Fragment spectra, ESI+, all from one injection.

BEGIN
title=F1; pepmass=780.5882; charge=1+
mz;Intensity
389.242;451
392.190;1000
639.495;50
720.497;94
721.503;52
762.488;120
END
The ion is C45H83NO7P+. Likely class: Glycerophospholipids. A better scan would help confirm this. Retention 1361 s.

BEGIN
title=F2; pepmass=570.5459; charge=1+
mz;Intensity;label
93.070;42;C7H9+
95.085;341;C7H11+
96.092;40;
97.101;90;C7H13+
102.132;17;
103.139;17;
107.085;33;C8H11+
109.101;205;C8H13+
110.108;23;
111.080;22;C7H11O+
111.117;48;C8H15+
121.101;154;C9H13+
123.117;110;C9H15+
125.133;17;C9H17+
135.117;156;C10H15+
136.123;15;
137.132;41;C10H17+
139.112;20;C9H15O+
149.132;68;C11H17+
151.148;19;C11H19+
153.127;19;C10H17O+
158.192;21;
163.148;20;C12H19+
172.208;27;
207.211;27;C15H27+
225.221;162;C15H29O+
254.286;99;
271.290;17;
272.297;178;
299.259;21;C18H35O3+
570.547;1000;C35H72NO4+ (precursor)
END
Ion formula probably C35H72NO4+. A better scan would help confirm this. Retention 1356 s.

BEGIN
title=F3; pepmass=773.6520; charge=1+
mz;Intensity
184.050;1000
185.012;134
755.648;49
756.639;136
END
C44H90N2O6P+; most likely C44H89N2O6P as [M+H]+. No structure assigned. A better scan would help confirm this. Retention 1365 s.

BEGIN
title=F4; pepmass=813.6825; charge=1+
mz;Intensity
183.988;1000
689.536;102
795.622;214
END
Ion formula probably C47H94N2O6P+. Retention 1375 s.

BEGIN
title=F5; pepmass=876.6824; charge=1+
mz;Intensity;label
184.000;1000;C3H7NO6P+
590.460;57;
692.515;107;C41H73O6P+•
693.604;138;
END
Probably PC O-44:6, C52H94NO7P, as [M+H]+. A better scan would help confirm this. Retention 1378 s.

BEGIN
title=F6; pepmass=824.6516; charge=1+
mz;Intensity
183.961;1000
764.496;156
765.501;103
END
Ion formula probably C48H91NO7P+. A better scan would help confirm this. Some main peaks are unassigned, so the spectrum may be mixed. Retention 1372 s.

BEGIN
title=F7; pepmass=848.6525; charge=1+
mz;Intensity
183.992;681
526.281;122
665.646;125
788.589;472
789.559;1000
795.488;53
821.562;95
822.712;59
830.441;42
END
Ion formula probably C50H91NO7P+. A better scan would help confirm this. Retention 1368 s.

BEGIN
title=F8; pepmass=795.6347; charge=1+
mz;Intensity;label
146.982;146;C2H5NaO4P+
612.570;1000;
613.574;183;
736.562;484;C41H80NNaO6P+ (C3H9N lost)
737.566;98;
795.636;42;C44H89N2NaO6P+ (precursor)
END
C44H89N2NaO6P+; most likely C44H89N2O6P as [M+Na]+. No structure assigned. Likely class: Sphingolipids. Retention 1358 s.

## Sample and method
Sample origin: Homo sapiens
MS platform: LTQ Velos ETD
Study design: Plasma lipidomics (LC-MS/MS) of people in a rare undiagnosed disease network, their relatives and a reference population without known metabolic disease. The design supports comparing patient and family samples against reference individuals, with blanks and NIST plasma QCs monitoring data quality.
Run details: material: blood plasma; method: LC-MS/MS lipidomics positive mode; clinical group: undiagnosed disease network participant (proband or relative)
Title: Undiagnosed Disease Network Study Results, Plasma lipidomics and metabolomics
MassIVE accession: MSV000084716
